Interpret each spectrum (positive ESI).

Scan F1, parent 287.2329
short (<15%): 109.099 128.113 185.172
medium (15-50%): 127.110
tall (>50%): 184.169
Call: Likely carboxymethyl-dimethyl-[3-(octanoylamino)propyl]azanium, CCCCCCCC(=O)NCCC[N+](C)(C)CC(=O)[O-] (C15H30N2O3, [M+H]+). Estimated probability 0.82. Observed at 4.4 min.
Structure candidates for C15H30N2O3 [M+H]+, most likely first: 82% carboxymethyl-dimethyl-[3-(octanoylamino)propyl]azanium, CCCCCCCC(=O)NCCC[N+](C)(C)CC(=O)[O-]; 18% other
Fragment ions: 184.169 C11H22NO+ from *CCCNC(=O)CCCCCCC; 127.110 C8H15O+ from *C(=O)CCCCCCC; 109.099 C8H13+

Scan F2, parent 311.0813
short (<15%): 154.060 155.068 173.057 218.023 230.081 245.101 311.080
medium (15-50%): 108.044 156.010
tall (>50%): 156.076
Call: Likely Sulfadimethoxine, COc1cc(NS(=O)(=O)c2ccc(N)cc2)nc(OC)n1 (C12H14N4O4S, [M+H]+). Estimated probability 0.79. Observed at 4.7 min.
Structure candidates for C12H14N4O4S [M+H]+, most likely first: 79% Sulfadimethoxine, COc1cc(NS(=O)(=O)c2ccc(N)cc2)nc(OC)n1; 9% sulphamoprine, COc1cc(OC)nc(NS(=O)(=O)c2ccc(N)cc2)n1; 5% Sulfadoxine, COc1ncnc(NS(=O)(=O)c2ccc(N)cc2)c1OC; 7% other
Fragment ions: 311.080 precursor; 245.101 C12H13N4O2+; 218.023 C6H8N3O4S+ from *S(=O)(=O)Nc1cc(OC)nc(OC)n1; 156.076 C6H10N3O2+ from *Nc1cc(OC)nc(OC)n1; 156.010 C6H6NO2S+ from *S(=O)(=O)c1ccc(N)cc1; 154.060 C6H8N3O2+ from *Nc1cc(OC)nc(OC)n1; 108.044 C6H6NO+

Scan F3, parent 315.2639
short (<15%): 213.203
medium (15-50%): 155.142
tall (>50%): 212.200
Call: Tentatively 2-[3-(decanoylamino)propyl-dimethylazaniumyl]acetate, CCCCCCCCCC(=O)NCCC[N+](C)(C)CC(=O)[O-] (C17H34N2O3, [M+H]+). Estimated probability 0.54. Observed at 5.4 min.
Structure candidates for C17H34N2O3 [M+H]+, most likely first: 54% 2-[3-(decanoylamino)propyl-dimethylazaniumyl]acetate, CCCCCCCCCC(=O)NCCC[N+](C)(C)CC(=O)[O-]; 46% other
Fragment ions: 212.200 C13H26NO+; 155.142 C10H19O+

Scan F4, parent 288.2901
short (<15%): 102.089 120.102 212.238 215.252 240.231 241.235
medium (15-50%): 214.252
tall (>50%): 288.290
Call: [M]+ of C17H38NO2; a weak lead is 2,3-dihydroxypropyl-dodecyl-dimethylazanium, CCCCCCCCCCCC[N+](C)(C)CC(O)CO or something close to it. Estimated probability 0.66. Observed at 6.3 min.
Structure candidates for C17H38NO2 [M]+, most likely first: 66% 2,3-dihydroxypropyl-dodecyl-dimethylazanium, CCCCCCCCCCCC[N+](C)(C)CC(O)CO; 34% other
Fragment ions: 288.290 precursor; 240.231 C15H30NO+; 214.252 C14H32N+; 212.238 C14H30N+; 120.102 C5H14NO2+

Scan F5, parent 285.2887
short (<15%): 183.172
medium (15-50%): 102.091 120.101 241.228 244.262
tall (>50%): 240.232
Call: Ion formula probably C17H37N2O+. Estimated probability 0.61. Observed at 6.3 min.
Fragment ions: 244.262 C15H34NO+; 241.228 C14H29N2O+; 240.232 C15H30NO+; 102.091 C5H12NO+

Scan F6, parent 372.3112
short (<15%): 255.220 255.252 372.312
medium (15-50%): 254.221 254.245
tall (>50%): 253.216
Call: Ion formula probably C21H42NO4+. Estimated probability 0.64. Observed at 6.9 min.
Structure candidates for C21H42NO4 [M]+, most likely first: 11% CCCCCCCCCCCC(CC(=O)OCC[N+](C)(C)C)OC(C)=O (in silico); 89% other
Fragment ions: 372.312 precursor; 254.245 C16H32NO+; 253.216 C16H29O2+

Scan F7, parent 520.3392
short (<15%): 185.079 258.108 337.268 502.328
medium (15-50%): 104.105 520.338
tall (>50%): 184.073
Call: Likely formula C26H50NO7P ([M+H]+, ion C26H51NO7P+). Estimated probability 0.98. Observed at 7.5 min.
Fragment ions: 520.338 precursor; 502.328 C26H49NO6P+; 258.108 C8H21NO6P+; 184.073 C5H15NO4P+; 104.105 C5H14NO+

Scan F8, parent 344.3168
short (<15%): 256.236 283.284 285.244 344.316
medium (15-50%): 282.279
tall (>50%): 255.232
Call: Ion formula probably C20H42NO3+. Estimated probability 0.74. Observed at 7.6 min.
Fragment ions: 344.316 precursor; 282.279 C18H36NO+; 255.232 C16H31O2+

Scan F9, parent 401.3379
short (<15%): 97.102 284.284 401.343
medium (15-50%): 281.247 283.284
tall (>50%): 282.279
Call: [M+H]+ of C22H44N2O4; a weak lead is CCCCCCCCCCCCCCCC(=O)NCCN(CCO)CC(=O)O or something close to it. Class: Carboxylic acids and derivatives. Estimated probability 0.62. Observed at 7.6 min.
Structure candidates for C22H44N2O4 [M+H]+, most likely first: 62% CCCCCCCCCCCCCCCC(=O)NCCN(CCO)CC(=O)O; 38% other
Fragment ions: 282.279 C18H36NO+; 281.247 C18H33O2+

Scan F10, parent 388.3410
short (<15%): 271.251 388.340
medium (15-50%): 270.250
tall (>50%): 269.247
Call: Likely formula C22H46NO4 ([M]+, ion C22H46NO4+). Estimated probability 0.73. Observed at 7.7 min.
Structure candidates for C22H46NO4 [M]+, most likely first: 14% CCCCCCCCCCCCCCC(=O)OCC[N+](C)(CCO)CCO (in silico); 3% CCCCCCCCCCCCCC(=O)OCCC[N+](C)(CCO)CCO (in silico); 83% other
Fragment ions: 388.340 precursor; 269.247 C17H33O2+

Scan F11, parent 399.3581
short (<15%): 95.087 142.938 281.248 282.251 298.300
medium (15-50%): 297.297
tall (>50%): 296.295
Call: [M+H]+ of C23H46N2O3; probably pendecamaine, CCCCCCCCCCCCCCCC(=O)NCCC[N+](C)(C)CC(=O)[O-] or a near isomer. Estimated probability 0.80. Observed at 7.8 min.
Structure candidates for C23H46N2O3 [M+H]+, most likely first: 80% pendecamaine, CCCCCCCCCCCCCCCC(=O)NCCC[N+](C)(C)CC(=O)[O-]; 20% other
Fragment ions: 296.295 C19H38NO+; 281.248 C18H33O2+

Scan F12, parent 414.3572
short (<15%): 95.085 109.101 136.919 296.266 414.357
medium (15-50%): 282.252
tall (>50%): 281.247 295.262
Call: Ion formula probably C24H48NO4+. Estimated probability 0.66. Observed at 8.0 min.
Structure candidates for C24H48NO4 [M]+, most likely first: 13% 2-(3-acetyloxyheptadecanoyloxy)ethyl-trimethylazanium, CCCCCCCCCCCCCCC(CC(=O)OCC[N+](C)(C)C)OC(C)=O; 5% CCCCCCCCCCCCCC(CC(=O)OCC[N+](C)(C)C)OC(=O)CC; 82% other
Fragment ions: 414.357 precursor; 295.262 C19H35O2+; 281.247 C18H33O2+; 109.101 C8H13+; 95.085 C7H11+

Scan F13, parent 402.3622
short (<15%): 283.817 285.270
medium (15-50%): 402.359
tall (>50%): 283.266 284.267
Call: [M]+ of C23H48NO4; a weak lead is 2-hexadecanoyloxyethyl-bis(2-hydroxyethyl)-methylazanium, CCCCCCCCCCCCCCCC(=O)OCC[N+](C)(CCO)CCO or something close to it. Estimated probability 0.70. Observed at 8.1 min.
Structure candidates, most likely first: 70% 2-hexadecanoyloxyethyl-bis(2-hydroxyethyl)-methylazanium, CCCCCCCCCCCCCCCC(=O)OCC[N+](C)(CCO)CCO as [M]+; 5% 2-[2-[2-(methylamino)ethoxy]ethoxy]ethyl hexadecanoate, CCCCCCCCCCCCCCCC(=O)OCCOCCOCCNC as [M+H]+; 25% other
Fragment ions: 402.359 precursor; 283.266 C18H35O2+

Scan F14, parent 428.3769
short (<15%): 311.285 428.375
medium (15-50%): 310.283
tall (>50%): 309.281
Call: [M]+ of C25H50NO4; a weak lead is CCCCCCCCC=CCCCCCCCC(=O)OCC[N+](C)(CCO)CCO or something close to it. Estimated probability 0.59. Observed at 8.2 min.
Structure candidates for C25H50NO4 [M]+, most likely first: 59% CCCCCCCCC=CCCCCCCCC(=O)OCC[N+](C)(CCO)CCO; 41% other
Fragment ions: 428.375 precursor; 309.281 C20H37O2+

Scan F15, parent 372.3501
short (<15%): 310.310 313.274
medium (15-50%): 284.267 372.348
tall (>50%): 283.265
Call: [M]+ of C22H46NO3; a weak lead is 2-hexadecanoyloxyethyl-(2-hydroxyethyl)-dimethylazanium, CCCCCCCCCCCCCCCC(=O)OCC[N+](C)(C)CCO or something close to it. Estimated probability 0.63. Observed at 8.2 min.
Structure candidates for C22H46NO3 [M]+, most likely first: 63% 2-hexadecanoyloxyethyl-(2-hydroxyethyl)-dimethylazanium, CCCCCCCCCCCCCCCC(=O)OCC[N+](C)(C)CCO; 37% other
Fragment ions: 372.348 precursor; 313.274 C19H37O3+; 283.265 C18H35O2+

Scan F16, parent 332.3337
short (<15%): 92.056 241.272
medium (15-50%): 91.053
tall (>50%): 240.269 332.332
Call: [M]+ of C23H42N; a weak lead is Benzyl-dimethyl-tetradecylammonium, CCCCCCCCCCCCCC[N+](C)(C)Cc1ccccc1 or something close to it. Estimated probability 0.65. Observed at 8.3 min.
Structure candidates, most likely first: 36% Benzyl-dimethyl-tetradecylammonium, CCCCCCCCCCCCCC[N+](C)(C)Cc1ccccc1 as [M]+; 3% N-benzylhexadecan-1-amine, CCCCCCCCCCCCCCCCNCc1ccccc1 as [M+H]+; 61% other
Fragment ions: 332.332 precursor; 240.269 C16H34N+; 91.053 C7H7+

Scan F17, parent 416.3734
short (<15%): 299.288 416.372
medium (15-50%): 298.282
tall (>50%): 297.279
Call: Ion formula probably C24H50NO4+. Estimated probability 0.75. Observed at 8.4 min.
Structure candidates for C24H50NO4 [M]+, most likely first: 11% CCCCCCCCCCCCCCCCC(=O)OCC[N+](C)(CCO)CCO (in silico); 89% other
Fragment ions: 416.372 precursor; 297.279 C19H37O2+

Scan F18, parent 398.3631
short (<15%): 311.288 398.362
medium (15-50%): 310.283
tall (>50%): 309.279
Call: [M]+ of C24H48NO3; a weak lead is CCCCCCCCC=CCCCCCCCC(=O)OCC[N+](C)(C)CCO or something close to it. Estimated probability 0.58. Observed at 8.5 min.
Structure candidates for C24H48NO3 [M]+, most likely first: 58% CCCCCCCCC=CCCCCCCCC(=O)OCC[N+](C)(C)CCO; 42% other
Fragment ions: 398.362 precursor; 309.279 C20H37O2+

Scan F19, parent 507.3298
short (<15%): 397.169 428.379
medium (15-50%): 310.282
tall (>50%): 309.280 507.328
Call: [M+H]+ of C29H46O7; a weak lead is CCCCCCCC(=O)OC1CCC2(C)OC2C(O)C2=C(C)C(=O)OC2(OC)CC(C)=CCCC1C or something close to it. A better scan would help confirm this. Estimated probability 0.60. Observed at 8.5 min.
Structure candidates for C29H46O7 [M+H]+, most likely first: 41% CCCCCCCC(=O)OC1CCC2(C)OC2C(O)C2=C(C)C(=O)OC2(OC)CC(C)=CCCC1C; 59% other
Fragment ions: 507.328 precursor; 309.280 C20H37O2+

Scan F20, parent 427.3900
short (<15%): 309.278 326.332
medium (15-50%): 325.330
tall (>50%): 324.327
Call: [M+H]+ of C25H50N2O3; a weak lead is carboxymethyl-dimethyl-[3-(octadecanoylamino)propyl]azanium, CCCCCCCCCCCCCCCCCC(=O)NCCC[N+](C)(C)CC(=O)[O-] or something close to it. Estimated probability 0.69. Observed at 8.5 min.
Structure candidates for C25H50N2O3 [M+H]+, most likely first: 69% carboxymethyl-dimethyl-[3-(octadecanoylamino)propyl]azanium, CCCCCCCCCCCCCCCCCC(=O)NCCC[N+](C)(C)CC(=O)[O-]; 6% CC(C)CCCCCCCCCCCCCCC(=O)NCCC[N+](C)(C)CC(=O)[O-]; 25% other
Fragment ions: 324.327 C21H42NO+; 309.278 C20H37O2+

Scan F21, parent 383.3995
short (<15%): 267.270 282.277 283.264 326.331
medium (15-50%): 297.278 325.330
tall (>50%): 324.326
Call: [M]+ of C24H51N2O; a weak lead is trimethyl-[3-(octadecanoylamino)propyl]azanium, CCCCCCCCCCCCCCCCCC(=O)NCCC[N+](C)(C)C or something close to it. Estimated probability 0.51. Observed at 8.6 min.
Structure candidates for C24H51N2O [M]+, most likely first: 42% trimethyl-[3-(octadecanoylamino)propyl]azanium, CCCCCCCCCCCCCCCCCC(=O)NCCC[N+](C)(C)C; 4% trimethyl-[2-[methyl(octadecanoyl)amino]ethyl]azanium, CCCCCCCCCCCCCCCCCC(=O)N(C)CC[N+](C)(C)C; 54% other
Fragment ions: 324.326 C21H42NO+

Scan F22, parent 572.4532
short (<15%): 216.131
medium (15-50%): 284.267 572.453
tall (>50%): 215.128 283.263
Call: Ion formula probably C32H62NO7+. Estimated probability 0.67. Observed at 8.7 min.
Structure candidates for C32H62NO7 [M]+, most likely first: 14% CCCCCCCCCCCCCCCC(=O)OCC[N+](C)(CCO)CCOC(=O)CCCCCCCC(=O)O (in silico); 86% other
Fragment ions: 572.453 precursor; 283.263 C18H35O2+; 215.128 C11H19O4+

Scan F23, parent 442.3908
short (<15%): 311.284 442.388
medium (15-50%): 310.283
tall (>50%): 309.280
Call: Ion formula probably C26H52NO4+. A better scan would help confirm this. Estimated probability 0.87. Observed at 8.7 min.
Fragment ions: 442.388 precursor; 309.280 C20H37O2+

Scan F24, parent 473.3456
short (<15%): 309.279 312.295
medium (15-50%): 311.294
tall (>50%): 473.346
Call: Likely formula C24H50O7 ([M+Na]+, ion C24H50NaO7+). Another ion of the same compound would help confirm this. Estimated probability 0.90. Observed at 8.7 min.
Fragment ions: 473.346 precursor; 311.294 C20H39O2+; 309.279 C18H38NaO2+

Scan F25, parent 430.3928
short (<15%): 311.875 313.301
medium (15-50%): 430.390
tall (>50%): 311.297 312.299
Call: [M]+ of C25H52NO4; a weak lead is bis(2-hydroxyethyl)-methyl-(2-octadecanoyloxyethyl)azanium, CCCCCCCCCCCCCCCCCC(=O)OCC[N+](C)(CCO)CCO or something close to it. Estimated probability 0.62. Observed at 8.8 min.
Structure candidates, most likely first: 62% bis(2-hydroxyethyl)-methyl-(2-octadecanoyloxyethyl)azanium, CCCCCCCCCCCCCCCCCC(=O)OCC[N+](C)(CCO)CCO as [M]+; 4% 2-(2-prop-2-enoxyethoxy)ethyl octadecanoate, C=CCOCCOCCOC(=O)CCCCCCCCCCCCCCCCC as [M+NH4]+; 3% 2-[2-[2-(methylamino)ethoxy]ethoxy]ethyl octadecanoate, CCCCCCCCCCCCCCCCCC(=O)OCCOCCOCCNC as [M+H]+; 31% other
Fragment ions: 430.390 precursor; 311.297 C20H39O2+

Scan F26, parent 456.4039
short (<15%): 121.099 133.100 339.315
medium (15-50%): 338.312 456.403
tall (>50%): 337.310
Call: Ranked ion formulas (unconfirmed): C27H54NO4+ (score 0.53, explains 69%). Observed at 9.0 min.

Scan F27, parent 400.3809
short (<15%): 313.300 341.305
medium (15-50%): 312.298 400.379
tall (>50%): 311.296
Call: [M]+ of C24H50NO3; a weak lead is 2-hydroxyethyl-dimethyl-(2-octadecanoyloxyethyl)azanium, CCCCCCCCCCCCCCCCCC(=O)OCC[N+](C)(C)CCO or something close to it. Estimated probability 0.59. Observed at 9.0 min.
Structure candidates for C24H50NO3 [M]+, most likely first: 59% 2-hydroxyethyl-dimethyl-(2-octadecanoyloxyethyl)azanium, CCCCCCCCCCCCCCCCCC(=O)OCC[N+](C)(C)CCO; 41% other
Fragment ions: 400.379 precursor; 341.305 C21H41O3+; 311.296 C20H39O2+

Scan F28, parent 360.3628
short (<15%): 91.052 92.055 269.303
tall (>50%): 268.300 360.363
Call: [M]+ of C25H46N; probably Cetalkonium, CCCCCCCCCCCCCCCC[N+](C)(C)Cc1ccccc1 or a near isomer. Estimated probability 0.83. Observed at 9.1 min.
Structure candidates for C25H46N [M]+, most likely first: 83% Cetalkonium, CCCCCCCCCCCCCCCC[N+](C)(C)Cc1ccccc1; 17% other
Fragment ions: 360.363 precursor; 268.300 C18H38N+; 91.052 C7H7+

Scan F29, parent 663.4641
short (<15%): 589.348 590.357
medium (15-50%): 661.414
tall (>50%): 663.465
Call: Ion formula probably C33H68NaO11+. Another ion of the same compound would help confirm this. Observed at 9.1 min.

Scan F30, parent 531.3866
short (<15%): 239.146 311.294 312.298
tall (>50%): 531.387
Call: Ion formula probably C27H56NaO8+. Another ion of the same compound would help confirm this. Estimated probability 0.74. Observed at 9.1 min.
Fragment ions: 531.387 precursor; 311.294 C20H39O2+; 239.146 C10H23O6+

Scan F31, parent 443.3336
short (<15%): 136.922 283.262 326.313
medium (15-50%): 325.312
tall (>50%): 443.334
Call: Likely formula C23H48O6 ([M+Na]+, ion C23H48NaO6+). Class: Organooxygen compounds. Another ion of the same compound would help confirm this. Estimated probability 0.86. Observed at 9.2 min.
Fragment ions: 443.334 precursor; 325.312 C21H41O2+; 283.262 C18H35O2+

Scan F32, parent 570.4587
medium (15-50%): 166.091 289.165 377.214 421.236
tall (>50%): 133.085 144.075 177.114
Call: Composition C29H64NO9+; not identified further. A better scan would help confirm this. Estimated probability 0.97. Observed at 9.2 min.
Fragment ions: 289.165 C14H25O6+; 133.085 C6H13O3+

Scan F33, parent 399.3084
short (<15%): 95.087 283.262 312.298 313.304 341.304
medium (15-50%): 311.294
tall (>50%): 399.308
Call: [M+Na]+ of C21H44O5; a weak lead is 2-[2-[2-(2-tridecan-7-yloxyethoxy)ethoxy]ethoxy]ethanol, CCCCCCC(CCCCCC)OCCOCCOCCOCCO or something close to it. Another ion of the same compound would help confirm this. Estimated probability 0.52. Observed at 9.2 min.
Fragment ions: 399.308 precursor; 341.304 C21H41O3+; 311.294 C20H39O2+

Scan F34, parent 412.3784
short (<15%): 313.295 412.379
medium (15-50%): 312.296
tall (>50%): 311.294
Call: Ion formula probably C25H50NO3+. Estimated probability 0.74. Observed at 9.3 min.
Structure candidates for C25H50NO3 [M]+, most likely first: 24% 2-(4-methylmorpholin-4-ium-4-yl)ethyl octadecanoate, CCCCCCCCCCCCCCCCCC(=O)OCC[N+]1(C)CCOCC1; 76% other
Fragment ions: 412.379 precursor; 311.294 C20H39O2+

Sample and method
Species named by the depositors: Homo sapiens
MS platform: maXis
Preparation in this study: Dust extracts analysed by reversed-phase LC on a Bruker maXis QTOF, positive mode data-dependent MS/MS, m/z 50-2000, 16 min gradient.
Health: no asthma
Material: child mattress dust
Dataset: Mattress Dust
Accession: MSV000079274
